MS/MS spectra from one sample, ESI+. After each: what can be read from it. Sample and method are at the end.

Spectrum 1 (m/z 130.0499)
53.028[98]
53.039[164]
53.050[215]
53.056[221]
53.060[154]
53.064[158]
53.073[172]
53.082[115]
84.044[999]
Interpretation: Composition C5H8NO3+; not identified further. RT 6.0 min.

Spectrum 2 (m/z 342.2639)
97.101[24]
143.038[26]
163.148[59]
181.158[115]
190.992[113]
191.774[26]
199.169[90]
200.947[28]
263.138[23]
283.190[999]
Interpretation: Composition C19H36NO4+; not identified further. A better scan would help confirm this. RT 9.1 min.
Peak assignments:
283.190: C16H27O4+ (C3H9N lost)
199.169: C12H23O2+
181.158: C12H21O+
163.148: C12H19+

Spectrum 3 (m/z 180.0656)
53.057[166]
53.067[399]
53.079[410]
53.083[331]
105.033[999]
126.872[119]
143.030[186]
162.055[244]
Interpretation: [M+H]+ of C9H9NO3; a weak lead is Hippuric acid, O=C(O)CNC(=O)c1ccccc1 or something close to it. Some main peaks are unassigned, so the spectrum may be mixed. RT 9.0 min.

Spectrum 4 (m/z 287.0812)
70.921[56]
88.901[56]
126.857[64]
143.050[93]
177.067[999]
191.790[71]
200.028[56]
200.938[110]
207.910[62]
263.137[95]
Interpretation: Best ion formula, uncertain: C9H21O6P2+. A better scan would help confirm this. RT 10.8 min.
Chance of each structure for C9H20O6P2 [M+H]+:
CCC1(COP(C)(=O)OC)COP(C)(=O)OC1, p=0.29
other, p=0.71
Peak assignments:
177.067: C7H14O3P+

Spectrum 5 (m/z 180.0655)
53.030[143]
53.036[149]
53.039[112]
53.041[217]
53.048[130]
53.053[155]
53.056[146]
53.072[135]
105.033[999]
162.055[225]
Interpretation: [M+H]+ of C9H9NO3; a weak lead is Hippuric acid, O=C(O)CNC(=O)c1ccccc1 or something close to it. RT 5.7 min.

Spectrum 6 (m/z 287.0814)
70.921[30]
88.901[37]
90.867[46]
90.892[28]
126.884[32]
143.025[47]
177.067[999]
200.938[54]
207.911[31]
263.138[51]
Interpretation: Best ion formula, uncertain: C9H21O6P2+. A better scan would help confirm this. RT 9.9 min.
Chance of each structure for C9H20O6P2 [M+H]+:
CCC1(COP(C)(=O)OC)COP(C)(=O)OC1, p=0.29
other, p=0.71
Peak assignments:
177.067: C7H14O3P+

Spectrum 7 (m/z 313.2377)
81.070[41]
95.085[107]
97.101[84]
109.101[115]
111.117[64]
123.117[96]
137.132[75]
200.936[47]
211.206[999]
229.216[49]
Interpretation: Likely formula C18H32O4 ([M+H]+, ion C18H33O4+). RT 9.8 min.
Peak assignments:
229.216: C14H29O2+ (C4H4O2 lost)
211.206: C14H27O+
137.132: C10H17+
123.117: C9H15+
111.117: C8H15+
109.101: C8H13+
97.101: C7H13+
95.085: C7H11+
81.070: C6H9+

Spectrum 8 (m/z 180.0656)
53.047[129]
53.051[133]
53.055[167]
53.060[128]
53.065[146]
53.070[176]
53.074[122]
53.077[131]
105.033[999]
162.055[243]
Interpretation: [M+H]+ of C9H9NO3; a weak lead is Hippuric acid, O=C(O)CNC(=O)c1ccccc1 or something close to it. RT 7.3 min.

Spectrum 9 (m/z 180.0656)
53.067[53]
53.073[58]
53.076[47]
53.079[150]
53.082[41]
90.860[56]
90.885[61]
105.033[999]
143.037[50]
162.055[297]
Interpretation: [M+H]+ of C9H9NO3; a weak lead is Hippuric acid, O=C(O)CNC(=O)c1ccccc1 or something close to it. RT 6.5 min.
Chance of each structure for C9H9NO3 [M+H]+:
Hippuric acid, O=C(O)CNC(=O)c1ccccc1, p=0.38
other, p=0.62
Peak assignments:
162.055: C9H8NO2+ (H2O lost)
105.033: C7H5O+ (C2H5NO2 lost)

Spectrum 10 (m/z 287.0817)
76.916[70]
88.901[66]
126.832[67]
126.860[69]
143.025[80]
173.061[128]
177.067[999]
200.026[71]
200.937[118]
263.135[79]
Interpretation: Best ion formula, uncertain: C9H21O6P2+. A better scan would help confirm this. RT 11.7 min.
Chance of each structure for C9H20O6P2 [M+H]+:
CCC1(COP(C)(=O)OC)COP(C)(=O)OC1, p=0.29
other, p=0.71
Peak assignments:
177.067: C7H14O3P+

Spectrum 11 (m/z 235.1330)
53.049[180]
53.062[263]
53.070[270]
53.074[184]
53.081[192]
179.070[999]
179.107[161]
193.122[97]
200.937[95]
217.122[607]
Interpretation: Likely formula C14H18O3 ([M+H]+, ion C14H19O3+). RT 9.9 min.

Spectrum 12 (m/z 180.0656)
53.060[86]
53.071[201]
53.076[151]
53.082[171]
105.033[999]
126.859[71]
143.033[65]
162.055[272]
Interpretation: [M+H]+ of C9H9NO3; a weak lead is Hippuric acid, O=C(O)CNC(=O)c1ccccc1 or something close to it. RT 8.1 min.
Chance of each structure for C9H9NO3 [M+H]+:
Hippuric acid, O=C(O)CNC(=O)c1ccccc1, p=0.37
other, p=0.63
Peak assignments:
162.055: C9H8NO2+ (H2O lost)
105.033: C7H5O+ (C2H5NO2 lost)

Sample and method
Mass spectrometer: LTQ Orbitrap
Run details: method: positive ionization, DDA, LTQ Orbitrap; run type: pooled QC
Title: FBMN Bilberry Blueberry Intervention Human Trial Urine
Tags: Metabolomics, Clinical trial, Human Urine, High Resolution LC-MS
